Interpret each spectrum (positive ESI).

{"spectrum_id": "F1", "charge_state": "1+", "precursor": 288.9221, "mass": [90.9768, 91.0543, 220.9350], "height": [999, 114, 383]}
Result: Likely inorganic or metal-containing ion. (p = 0.80). tR 222 s.

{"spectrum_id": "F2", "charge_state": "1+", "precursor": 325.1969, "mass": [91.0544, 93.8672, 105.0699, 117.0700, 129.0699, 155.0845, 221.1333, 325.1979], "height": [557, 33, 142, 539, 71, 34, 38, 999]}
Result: Fragments with one fitting formula: 129.0699 C10H9+, 117.0700 C9H9+, 105.0699 C8H9+, 91.0544 C7H7+. Ranked ion formulas (unconfirmed): C13H29N2O7+, score 0.17. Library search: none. tR 361 s.

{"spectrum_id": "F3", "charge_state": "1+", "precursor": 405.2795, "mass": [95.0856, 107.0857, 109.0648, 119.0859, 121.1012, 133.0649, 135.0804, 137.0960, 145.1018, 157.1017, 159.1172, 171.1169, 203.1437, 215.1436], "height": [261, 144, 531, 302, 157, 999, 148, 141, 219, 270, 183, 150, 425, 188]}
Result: Ranked ion formulas (unconfirmed): C28H37O2+, score 0.87. Assuming C28H37O2+: fragments: 215.1436 C15H19O+, 203.1437 C14H19O+, 171.1169 C13H15+, 159.1172 C12H15+, 157.1017 C12H13+, 145.1018 C11H13+, 137.0960 C9H13O+, 135.0804 C9H11O+, 133.0649 C9H9O+, 121.1012 C9H13+, 119.0859 C9H11+, 109.0648 C7H9O+, 107.0857 C8H11+, 95.0856 C7H11+. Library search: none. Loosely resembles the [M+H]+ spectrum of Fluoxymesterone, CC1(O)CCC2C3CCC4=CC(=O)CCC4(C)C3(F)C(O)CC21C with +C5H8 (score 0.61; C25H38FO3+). tR 415 s.

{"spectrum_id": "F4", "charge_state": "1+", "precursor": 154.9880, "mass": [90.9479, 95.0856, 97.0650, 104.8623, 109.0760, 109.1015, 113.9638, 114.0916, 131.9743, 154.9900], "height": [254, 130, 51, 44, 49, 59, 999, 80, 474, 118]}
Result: Likely inorganic or metal-containing ion. (p = 0.80). tR 440 s.

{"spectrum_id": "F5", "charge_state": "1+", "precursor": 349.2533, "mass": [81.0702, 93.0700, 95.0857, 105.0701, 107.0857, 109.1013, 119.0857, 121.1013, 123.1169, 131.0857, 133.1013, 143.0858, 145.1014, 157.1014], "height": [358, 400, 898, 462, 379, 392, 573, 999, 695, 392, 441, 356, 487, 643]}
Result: Best ion formula, uncertain: C25H33O+. A better scan would help confirm this. (p = 0.89). tR 478 s.
Candidates, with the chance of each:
  0.08 CC(C=O)=CC=CC=C(C)C=CC=C(C)C=CC1C(C)=CC(O)CC1(C)C as [M+H-H2O]+
  0.03 CC(C=O)=CC=CC=C(C)C=CC=C(C)C=CC1C(C)=CC=CC1(C)C as [M+H]+ (in silico)
  0.89 something else
Assigned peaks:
  m/z 157.1014 C12H13+
  m/z 145.1014 C11H13+
  m/z 143.0858 C11H11+
  m/z 133.1013 C10H13+
  m/z 131.0857 C10H11+
  m/z 123.1169 C9H15+
  m/z 121.1013 C9H13+
  m/z 119.0857 C9H11+
  m/z 109.1013 C8H13+
  m/z 107.0857 C8H11+
  m/z 105.0701 C8H9+
  m/z 95.0857 C7H11+
  m/z 93.0700 C7H9+
  m/z 81.0702 C6H9+

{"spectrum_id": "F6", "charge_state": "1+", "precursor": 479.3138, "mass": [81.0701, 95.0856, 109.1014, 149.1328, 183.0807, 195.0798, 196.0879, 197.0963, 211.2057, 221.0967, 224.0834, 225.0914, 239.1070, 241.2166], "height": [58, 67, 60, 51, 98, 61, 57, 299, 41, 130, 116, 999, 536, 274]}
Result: Best ion formula, uncertain: C29H44NaO4+. This ion alone may not settle the call. (p = 0.88). tR 479 s.
Assigned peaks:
  m/z 241.2166 C15H29O2+
  m/z 239.1070 C16H15O2+
  m/z 225.0914 C15H13O2+
  m/z 224.0834 C15H12O2+•
  m/z 221.0967 C16H13O+
  m/z 211.2057 C14H27O+
  m/z 197.0963 C14H13O+
  m/z 195.0798 C14H11O+
  m/z 183.0807 C13H11O+
  m/z 149.1328 C11H17+
  m/z 109.1014 C8H13+
  m/z 95.0856 C7H11+
  m/z 81.0701 C6H9+

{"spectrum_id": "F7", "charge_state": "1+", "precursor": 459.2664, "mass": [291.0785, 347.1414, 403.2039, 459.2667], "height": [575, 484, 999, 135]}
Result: Best ion formula, uncertain: C27H40O4P+. (p = 0.54). tR 480 s.
Assigned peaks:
  m/z 459.2667 C27H40O4P+ (precursor)
  m/z 403.2039 C23H32O4P+ loss of C4H8
  m/z 347.1414 C19H24O4P+
  m/z 291.0785 C15H16O4P+

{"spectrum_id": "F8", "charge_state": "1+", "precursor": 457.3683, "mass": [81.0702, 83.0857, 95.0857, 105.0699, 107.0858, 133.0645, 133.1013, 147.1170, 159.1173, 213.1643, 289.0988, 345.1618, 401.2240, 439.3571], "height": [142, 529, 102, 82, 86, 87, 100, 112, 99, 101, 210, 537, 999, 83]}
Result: Ion C30H49O3+, likely [M+H]+ of C30H48O3; structure open. Much of the strong signal is not assigned to this ion. tR 493 s.

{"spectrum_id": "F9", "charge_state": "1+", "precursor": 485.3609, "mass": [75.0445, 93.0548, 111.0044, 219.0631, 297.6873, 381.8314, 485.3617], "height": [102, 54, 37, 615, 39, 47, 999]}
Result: Fragments with one fitting formula: 93.0548 C3H9O3+, 75.0445 C3H7O2+. Formula: undetermined. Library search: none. tR 520 s.

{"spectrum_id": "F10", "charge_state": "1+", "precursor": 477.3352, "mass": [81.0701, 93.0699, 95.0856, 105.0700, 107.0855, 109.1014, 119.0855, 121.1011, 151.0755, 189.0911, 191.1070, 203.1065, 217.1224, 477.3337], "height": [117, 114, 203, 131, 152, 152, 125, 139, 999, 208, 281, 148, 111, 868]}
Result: Fragments with one fitting formula: 121.1011 C9H13+, 119.0855 C9H11+, 109.1014 C8H13+, 107.0855 C8H11+, 105.0700 C8H9+, 95.0856 C7H11+, 93.0699 C7H9+, 81.0701 C6H9+. Ranked ion formulas (unconfirmed): C32H45O3+, score 0.13. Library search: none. tR 540 s.

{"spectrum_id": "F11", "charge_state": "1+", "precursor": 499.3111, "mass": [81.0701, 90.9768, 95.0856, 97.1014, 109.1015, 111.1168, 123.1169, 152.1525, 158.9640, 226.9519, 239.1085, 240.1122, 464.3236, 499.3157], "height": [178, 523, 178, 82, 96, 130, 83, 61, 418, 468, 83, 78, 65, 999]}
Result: Fragments with one fitting formula: 123.1169 C9H15+, 111.1168 C8H15+, 109.1015 C8H13+, 97.1014 C7H13+, 95.0856 C7H11+, 81.0701 C6H9+. Formula: undetermined. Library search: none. tR 543 s.

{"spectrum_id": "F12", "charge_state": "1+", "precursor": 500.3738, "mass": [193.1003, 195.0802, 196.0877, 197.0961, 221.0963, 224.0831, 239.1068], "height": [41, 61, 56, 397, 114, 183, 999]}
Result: Ranked ion formulas (unconfirmed): C31H50NO4+, score 0.88. Assuming C31H50NO4+: fragment formulas: 239.1068 C16H15O2+, 221.0963 C16H13O+, 197.0961 C14H13O+, 195.0802 C14H11O+. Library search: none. tR 546 s.

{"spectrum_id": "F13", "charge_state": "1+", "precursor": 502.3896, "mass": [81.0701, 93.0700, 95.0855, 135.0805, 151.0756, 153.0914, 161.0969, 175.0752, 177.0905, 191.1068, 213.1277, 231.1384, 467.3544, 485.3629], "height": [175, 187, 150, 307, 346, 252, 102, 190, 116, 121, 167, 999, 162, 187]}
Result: Ion C31H52NO4+, likely [M+NH4]+ of C31H48O4; structure open. (p = 0.70). tR 553 s.
Assigned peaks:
  m/z 485.3629 C31H49O4+ loss of NH3
  m/z 231.1384 C15H19O2+
  m/z 213.1277 C15H17O+
  m/z 191.1068 C12H15O2+
  m/z 177.0905 C11H13O2+
  m/z 175.0752 C11H11O2+
  m/z 161.0969 C11H13O+
  m/z 153.0914 C9H13O2+
  m/z 151.0756 C9H11O2+
  m/z 135.0805 C9H11O+
  m/z 95.0855 C7H11+
  m/z 93.0700 C7H9+
  m/z 81.0701 C6H9+

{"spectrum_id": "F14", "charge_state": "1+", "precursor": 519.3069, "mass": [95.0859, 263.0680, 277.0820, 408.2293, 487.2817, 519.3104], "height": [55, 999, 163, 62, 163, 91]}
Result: Precursor loses CH4O to 487.2817. Fragments with one fitting formula: 95.0859 C7H11+. Formula: undetermined. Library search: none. tR 558 s.

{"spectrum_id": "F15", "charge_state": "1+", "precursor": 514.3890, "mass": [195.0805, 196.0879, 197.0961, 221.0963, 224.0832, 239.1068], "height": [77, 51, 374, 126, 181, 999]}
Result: Ranked ion formulas (unconfirmed): C32H52NO4+, score 0.86. Assuming C32H52NO4+: peaks explained: 239.1068 C16H15O2+, 221.0963 C16H13O+, 197.0961 C14H13O+, 195.0805 C14H11O+. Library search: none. tR 564 s.

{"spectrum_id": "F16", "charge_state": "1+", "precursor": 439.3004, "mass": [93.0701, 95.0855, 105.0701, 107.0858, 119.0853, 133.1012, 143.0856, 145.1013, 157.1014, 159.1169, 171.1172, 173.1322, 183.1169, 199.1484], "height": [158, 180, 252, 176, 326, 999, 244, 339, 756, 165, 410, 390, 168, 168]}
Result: Ranked ion formulas (unconfirmed): C32H39O+, score 0.84. Assuming C32H39O+: main product ions: 199.1484 C15H19+, 183.1169 C14H15+, 173.1322 C13H17+, 171.1172 C13H15+, 159.1169 C12H15+, 157.1014 C12H13+, 145.1013 C11H13+, 143.0856 C11H11+, 133.1012 C10H13+, 119.0853 C9H11+, 107.0858 C8H11+, 105.0701 C8H9+, 95.0855 C7H11+, 93.0701 C7H9+. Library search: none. tR 566 s.

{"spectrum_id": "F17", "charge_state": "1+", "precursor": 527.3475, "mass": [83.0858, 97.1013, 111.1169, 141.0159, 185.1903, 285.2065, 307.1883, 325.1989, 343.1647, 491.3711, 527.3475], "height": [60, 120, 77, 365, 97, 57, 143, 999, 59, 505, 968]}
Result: Precursor loses HCl to 491.3711. Fragments with one fitting formula: 111.1169 C8H15+, 97.1013 C7H13+, 83.0858 C6H11+. Formula: undetermined. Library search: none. tR 576 s.

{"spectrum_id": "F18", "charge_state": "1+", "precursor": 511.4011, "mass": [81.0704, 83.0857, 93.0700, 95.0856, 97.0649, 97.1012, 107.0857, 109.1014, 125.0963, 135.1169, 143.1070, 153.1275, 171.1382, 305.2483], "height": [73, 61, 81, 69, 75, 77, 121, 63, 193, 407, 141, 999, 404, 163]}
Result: Fragments with one fitting formula: 171.1382 C10H19O2+, 153.1275 C10H17O+, 143.1070 C8H15O2+, 135.1169 C10H15+, 125.0963 C8H13O+, 109.1014 C8H13+, 107.0857 C8H11+, 97.1012 C7H13+, 97.0649 C6H9O+, 95.0856 C7H11+, 93.0700 C7H9+, 83.0857 C6H11+, 81.0704 C6H9+. Ranked ion formulas (unconfirmed): C30H55O6+, score 0.32; C31H51N4O2+, score 0.13. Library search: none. tR 580 s.

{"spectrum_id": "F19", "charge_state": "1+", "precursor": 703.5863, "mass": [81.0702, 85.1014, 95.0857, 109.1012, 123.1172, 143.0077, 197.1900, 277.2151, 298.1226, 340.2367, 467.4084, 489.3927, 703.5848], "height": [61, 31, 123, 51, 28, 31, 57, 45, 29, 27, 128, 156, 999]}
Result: Best ion formula, uncertain: C42H80NaO6+. tR 580 s.
Assigned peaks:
  m/z 703.5848 C42H80NaO6+ (precursor)
  m/z 489.3927 C29H54NaO4+
  m/z 277.2151 C16H30NaO2+
  m/z 197.1900 C13H25O+
  m/z 123.1172 C9H15+
  m/z 109.1012 C8H13+
  m/z 95.0857 C7H11+
  m/z 85.1014 C6H13+
  m/z 81.0702 C6H9+

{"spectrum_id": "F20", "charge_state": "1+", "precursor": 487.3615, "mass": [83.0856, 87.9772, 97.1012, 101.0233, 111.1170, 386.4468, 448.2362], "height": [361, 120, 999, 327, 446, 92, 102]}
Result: Fragments with one fitting formula: 111.1170 C8H15+, 101.0233 C4H5O3+, 97.1012 C7H13+, 83.0856 C6H11+. Ranked ion formulas (unconfirmed): C27H51O7+, score 0.15. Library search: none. tR 581 s.

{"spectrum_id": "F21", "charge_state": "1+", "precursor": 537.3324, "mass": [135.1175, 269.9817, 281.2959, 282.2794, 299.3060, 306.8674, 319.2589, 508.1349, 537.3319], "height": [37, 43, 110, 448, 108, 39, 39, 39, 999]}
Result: Fragments with one fitting formula: 135.1175 C10H15+. Ranked ion formulas (unconfirmed): C32H45N2O5+, score 0.46. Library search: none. tR 582 s.

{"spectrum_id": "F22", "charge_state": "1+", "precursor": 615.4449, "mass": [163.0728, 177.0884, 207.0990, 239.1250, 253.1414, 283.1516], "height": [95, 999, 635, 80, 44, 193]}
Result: Best ion formula, uncertain: C30H59N6O7+. (p = 0.51). tR 582 s.
Assigned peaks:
  m/z 283.1516 C11H19N6O3+
  m/z 253.1414 C10H17N6O2+
  m/z 207.0990 C8H11N6O+
  m/z 177.0884 C7H9N6+
  m/z 163.0728 C6H7N6+

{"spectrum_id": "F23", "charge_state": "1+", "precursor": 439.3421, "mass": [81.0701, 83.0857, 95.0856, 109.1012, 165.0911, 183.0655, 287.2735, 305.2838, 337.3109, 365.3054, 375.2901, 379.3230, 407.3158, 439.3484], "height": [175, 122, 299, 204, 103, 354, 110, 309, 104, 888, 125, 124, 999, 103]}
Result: Best ion formula, uncertain: C26H47O5+. (p = 0.83). tR 585 s.
Assigned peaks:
  m/z 407.3158 C25H43O4+ loss of CH4O
  m/z 375.2901 C24H39O3+ loss of C2H8O2
  m/z 365.3054 C23H41O3+ loss of C3H6O2
  m/z 337.3109 C22H41O2+
  m/z 305.2838 C21H37O+
  m/z 287.2735 C21H35+
  m/z 183.0655 C9H11O4+
  m/z 165.0911 C10H13O2+
  m/z 109.1012 C8H13+
  m/z 95.0856 C7H11+
  m/z 83.0857 C6H11+
  m/z 81.0701 C6H9+

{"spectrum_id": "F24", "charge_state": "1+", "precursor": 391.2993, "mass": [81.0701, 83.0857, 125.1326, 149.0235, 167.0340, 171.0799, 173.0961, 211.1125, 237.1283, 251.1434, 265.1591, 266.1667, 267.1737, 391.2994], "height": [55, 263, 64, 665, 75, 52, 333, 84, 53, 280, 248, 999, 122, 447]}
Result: Fragments with one fitting formula: 125.1326 C9H17+, 83.0857 C6H11+, 81.0701 C6H9+. Formula: undetermined. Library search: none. tR 585 s.

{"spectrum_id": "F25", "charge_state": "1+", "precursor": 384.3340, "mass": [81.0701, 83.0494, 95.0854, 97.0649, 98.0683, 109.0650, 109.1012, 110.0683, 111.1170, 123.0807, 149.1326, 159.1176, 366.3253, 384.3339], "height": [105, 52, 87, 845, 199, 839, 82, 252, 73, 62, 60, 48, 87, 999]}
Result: Fragments with one fitting formula: 159.1176 C12H15+, 149.1326 C11H17+, 123.0807 C8H11O+, 111.1170 C8H15+, 109.1012 C8H13+, 109.0650 C7H9O+, 97.0649 C6H9O+, 95.0854 C7H11+, 83.0494 C5H7O+, 81.0701 C6H9+. Formula: undetermined. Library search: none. tR 599 s.

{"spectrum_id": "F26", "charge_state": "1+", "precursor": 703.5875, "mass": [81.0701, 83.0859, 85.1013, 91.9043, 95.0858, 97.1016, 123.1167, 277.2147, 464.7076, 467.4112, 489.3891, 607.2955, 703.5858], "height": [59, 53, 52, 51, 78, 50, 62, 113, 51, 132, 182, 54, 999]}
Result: Best ion formula, uncertain: C42H80NaO6+. This ion alone may not settle the call. (p = 0.82). tR 600 s.
Assigned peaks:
  m/z 703.5858 C42H80NaO6+ (precursor)
  m/z 467.4112 C29H55O4+
  m/z 277.2147 C16H30NaO2+
  m/z 123.1167 C9H15+
  m/z 97.1016 C7H13+
  m/z 95.0858 C7H11+
  m/z 85.1013 C6H13+
  m/z 83.0859 C6H11+
  m/z 81.0701 C6H9+

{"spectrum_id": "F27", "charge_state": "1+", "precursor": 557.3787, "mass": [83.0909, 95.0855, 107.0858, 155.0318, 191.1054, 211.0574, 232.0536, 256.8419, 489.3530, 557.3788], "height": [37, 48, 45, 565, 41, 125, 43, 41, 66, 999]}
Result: Fragments with one fitting formula: 107.0858 C8H11+, 95.0855 C7H11+. Formula: undetermined. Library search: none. tR 601 s.

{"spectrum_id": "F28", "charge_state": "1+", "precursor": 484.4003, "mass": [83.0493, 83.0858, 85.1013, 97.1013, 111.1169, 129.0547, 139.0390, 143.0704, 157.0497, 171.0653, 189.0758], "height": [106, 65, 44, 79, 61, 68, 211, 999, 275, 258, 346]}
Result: Best ion formula, uncertain: C28H54NO5+. (p = 0.76). tR 603 s.
Assigned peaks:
  m/z 189.0758 C8H13O5+
  m/z 171.0653 C8H11O4+
  m/z 157.0497 C7H9O4+
  m/z 143.0704 C7H11O3+
  m/z 139.0390 C7H7O3+
  m/z 129.0547 C6H9O3+
  m/z 111.1169 C8H15+
  m/z 97.1013 C7H13+
  m/z 85.1013 C6H13+
  m/z 83.0858 C6H11+
  m/z 83.0493 C5H7O+

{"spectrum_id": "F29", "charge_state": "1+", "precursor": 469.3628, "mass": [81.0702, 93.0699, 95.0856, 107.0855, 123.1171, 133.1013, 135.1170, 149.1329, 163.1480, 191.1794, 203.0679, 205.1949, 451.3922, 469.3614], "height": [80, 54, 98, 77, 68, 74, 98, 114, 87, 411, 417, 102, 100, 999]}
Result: Fragments with one fitting formula: 163.1480 C12H19+, 149.1329 C11H17+, 135.1170 C10H15+, 133.1013 C10H13+, 123.1171 C9H15+, 107.0855 C8H11+, 95.0856 C7H11+, 93.0699 C7H9+, 81.0702 C6H9+. Formula: undetermined. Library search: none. tR 604 s.

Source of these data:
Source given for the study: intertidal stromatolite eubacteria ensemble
MS platform: Q Exactive
Preparation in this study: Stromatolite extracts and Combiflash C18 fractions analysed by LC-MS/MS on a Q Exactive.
Sample: setting: intertidal pool
Data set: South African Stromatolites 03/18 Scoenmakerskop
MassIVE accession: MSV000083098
